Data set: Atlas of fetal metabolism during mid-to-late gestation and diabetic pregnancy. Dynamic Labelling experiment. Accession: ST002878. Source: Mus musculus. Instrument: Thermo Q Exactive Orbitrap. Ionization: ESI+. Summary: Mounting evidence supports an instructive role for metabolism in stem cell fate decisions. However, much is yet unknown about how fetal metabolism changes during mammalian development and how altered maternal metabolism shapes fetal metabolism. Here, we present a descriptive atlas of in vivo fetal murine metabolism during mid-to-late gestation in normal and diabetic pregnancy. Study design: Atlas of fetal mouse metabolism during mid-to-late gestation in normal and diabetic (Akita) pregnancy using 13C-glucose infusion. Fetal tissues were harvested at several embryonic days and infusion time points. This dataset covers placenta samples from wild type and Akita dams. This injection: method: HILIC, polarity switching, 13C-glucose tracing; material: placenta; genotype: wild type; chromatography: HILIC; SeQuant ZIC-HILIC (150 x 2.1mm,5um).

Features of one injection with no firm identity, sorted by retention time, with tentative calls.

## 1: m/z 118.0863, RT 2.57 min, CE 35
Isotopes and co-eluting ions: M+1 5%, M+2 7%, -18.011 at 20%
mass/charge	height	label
60.0452	77	C2H6NO+
74.0606	63	C3H8NO+
79.0217	100
88.9403	14
102.0556	23	C4H8NO2+
Call: Ion formula C5H12NO2+; adduct and structure open. A better scan would help confirm this. Confidence 0.97.

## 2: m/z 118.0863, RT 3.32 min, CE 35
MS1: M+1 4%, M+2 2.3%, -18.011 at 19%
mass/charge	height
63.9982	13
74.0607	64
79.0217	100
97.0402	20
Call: Ion formula C5H12NO2+; adduct and structure open. Some main peaks are unassigned, so the spectrum may be mixed.

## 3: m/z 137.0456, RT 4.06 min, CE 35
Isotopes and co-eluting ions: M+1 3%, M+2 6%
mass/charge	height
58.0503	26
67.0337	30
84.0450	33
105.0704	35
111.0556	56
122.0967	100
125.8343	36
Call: Ion formula C5H5N4O+; adduct and structure open. A better scan would help confirm this. Some main peaks are unassigned, so the spectrum may be mixed.

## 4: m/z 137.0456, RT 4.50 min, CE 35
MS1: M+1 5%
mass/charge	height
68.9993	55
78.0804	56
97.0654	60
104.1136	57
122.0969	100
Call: Best ion formula, uncertain: C5H5N4O+. Some main peaks are unassigned, so the spectrum may be mixed.

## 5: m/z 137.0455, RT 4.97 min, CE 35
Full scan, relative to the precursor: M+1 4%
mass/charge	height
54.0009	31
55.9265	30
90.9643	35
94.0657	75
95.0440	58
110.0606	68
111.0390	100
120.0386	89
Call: Ion formula C5H5N4O+; adduct and structure open. A better scan would help confirm this. Some main peaks are unassigned, so the spectrum may be mixed.

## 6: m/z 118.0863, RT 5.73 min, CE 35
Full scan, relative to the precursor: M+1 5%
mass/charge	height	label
56.0502	16	C3H6N+
72.0815	26	C4H10N+
74.0063	16
74.0607	100	C3H8NO+
79.0218	90
83.0561	12
103.0546	15
Call: Ion formula C5H12NO2+; adduct and structure open. A better scan would help confirm this. Confidence 0.98.
